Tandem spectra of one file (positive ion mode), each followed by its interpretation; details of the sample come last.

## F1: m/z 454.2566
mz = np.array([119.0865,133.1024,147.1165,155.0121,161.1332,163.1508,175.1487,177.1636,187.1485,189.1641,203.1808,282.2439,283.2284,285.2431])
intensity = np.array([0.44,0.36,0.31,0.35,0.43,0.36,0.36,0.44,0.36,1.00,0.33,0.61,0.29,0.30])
Likely formula C20H40NO8P ([M+H]+, ion C20H41NO8P+). This scan alone may not settle the call. (p = 0.74). RT 5.9 min.
Peak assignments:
- 119.0865 C9H11+
- 133.1024 C10H13+
- 155.0121 C3H8O5P+
- 161.1332 C12H17+
- 175.1487 C13H19+
- 187.1485 C14H19+
- 189.1641 C14H21+
- 203.1808 C15H23+
- 282.2439 C17H32NO2+ (loss of C3H9O6P)
- 283.2284 C17H31O3+ (loss of C3H10NO5P)
- 285.2431 C17H33O3+ (loss of C3H8NO5P)

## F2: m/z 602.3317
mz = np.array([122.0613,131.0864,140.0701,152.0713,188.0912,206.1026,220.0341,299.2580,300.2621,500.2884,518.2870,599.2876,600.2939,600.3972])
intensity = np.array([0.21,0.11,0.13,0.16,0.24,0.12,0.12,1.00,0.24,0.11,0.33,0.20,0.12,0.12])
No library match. No formula scored well. Fragments with one fitting formula: 131.0864 C10H11+, 122.0613 C7H8NO+. RT 5.9 min.

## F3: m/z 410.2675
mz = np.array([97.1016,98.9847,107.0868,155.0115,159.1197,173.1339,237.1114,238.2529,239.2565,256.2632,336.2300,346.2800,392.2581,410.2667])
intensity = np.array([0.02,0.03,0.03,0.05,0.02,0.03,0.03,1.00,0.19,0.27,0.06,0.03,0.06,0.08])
Best ion formula, uncertain: C19H41NO6P+. This scan alone may not settle the call. RT 6.0 min.

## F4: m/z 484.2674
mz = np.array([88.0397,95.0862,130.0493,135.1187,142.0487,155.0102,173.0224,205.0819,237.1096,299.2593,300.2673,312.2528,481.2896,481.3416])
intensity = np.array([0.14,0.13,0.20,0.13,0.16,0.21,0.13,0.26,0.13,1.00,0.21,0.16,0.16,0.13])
Likely the lipid LPS 15:0 (C21H42NO9P, [M+H]+). (p = 0.72). RT 6.0 min.
Peak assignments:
- 88.0397 C3H6NO2+
- 95.0862 C7H11+
- 135.1187 C10H15+
- 173.0224 C3H10O6P+
- 299.2593 C18H35O3+ (loss of C3H8NO6P)

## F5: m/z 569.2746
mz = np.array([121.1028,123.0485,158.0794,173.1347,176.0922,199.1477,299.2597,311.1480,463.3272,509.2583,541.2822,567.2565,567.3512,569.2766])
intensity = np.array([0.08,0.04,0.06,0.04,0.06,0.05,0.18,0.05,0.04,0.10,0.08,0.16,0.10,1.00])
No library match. No formula scored well. Mass differences fit CO to 541.2822. Fragments with one fitting formula: 121.1028 C9H13+. RT 6.1 min.

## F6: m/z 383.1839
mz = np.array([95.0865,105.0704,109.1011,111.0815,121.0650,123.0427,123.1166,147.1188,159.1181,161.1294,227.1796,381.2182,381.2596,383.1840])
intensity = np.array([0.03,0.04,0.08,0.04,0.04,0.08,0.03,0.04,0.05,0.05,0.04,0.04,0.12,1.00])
Best ion formula, uncertain: C21H28NaO5+. (p = 0.84). RT 6.1 min.
Possible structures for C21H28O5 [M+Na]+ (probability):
- CC(C)=CCCC(C)=CCCC(CC(=O)c1cc(O)ccc1O)C(=O)O (10%)
- Trichobreol A, CC=CC=CC(=O)OC1C(O)C2OC3C=C(C)CCC3(C)C1(C)C21CO1 (6%)
- not listed (84%)
Peak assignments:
- 95.0865 C7H11+
- 105.0704 C8H9+
- 109.1011 C8H13+
- 111.0815 C7H11O+
- 121.0650 C8H9O+
- 123.0427 C5H8NaO2+
- 123.1166 C9H15+
- 159.1181 C12H15+
- 383.1840 C21H28NaO5+ (precursor)

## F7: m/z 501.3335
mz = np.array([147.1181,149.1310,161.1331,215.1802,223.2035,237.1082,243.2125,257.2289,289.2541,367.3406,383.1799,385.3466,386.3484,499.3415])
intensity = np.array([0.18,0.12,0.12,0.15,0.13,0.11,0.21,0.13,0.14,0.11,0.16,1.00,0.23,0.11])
Best ion formula, uncertain: C27H50O6P+. Much of the strong signal is not assigned to this ion. RT 6.1 min.

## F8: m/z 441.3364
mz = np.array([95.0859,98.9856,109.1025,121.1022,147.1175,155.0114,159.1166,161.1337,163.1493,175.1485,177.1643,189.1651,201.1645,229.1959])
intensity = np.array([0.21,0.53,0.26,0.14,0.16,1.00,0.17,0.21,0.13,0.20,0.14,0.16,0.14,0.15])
Ion formula C29H45O3+; adduct and structure open. This scan alone may not settle the call. (p = 0.94). RT 6.2 min.
Possible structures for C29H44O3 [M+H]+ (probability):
- Akebonic Acid, C=C1CCC2(C(=O)O)CCC3(C)C(=CCC4C5(C)CCC(O)C(C)(C)C5CCC43C)C2C1 (10%)
- not listed (90%)
Peak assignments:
- 95.0859 C7H11+
- 109.1025 C8H13+
- 121.1022 C9H13+
- 147.1175 C11H15+
- 161.1337 C12H17+
- 163.1493 C12H19+
- 175.1485 C13H19+
- 177.1643 C13H21+
- 189.1651 C14H21+
- 201.1645 C15H21+
- 229.1959 C17H25+

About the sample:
Sample origin: Ceratotherium simum simum
Mass spectrometer: maXis
Preparation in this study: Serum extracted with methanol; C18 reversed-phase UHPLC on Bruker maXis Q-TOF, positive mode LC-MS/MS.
This injection: material: serum; extract: methanol
Dataset: SD Zoo - Rhino serum - 2020
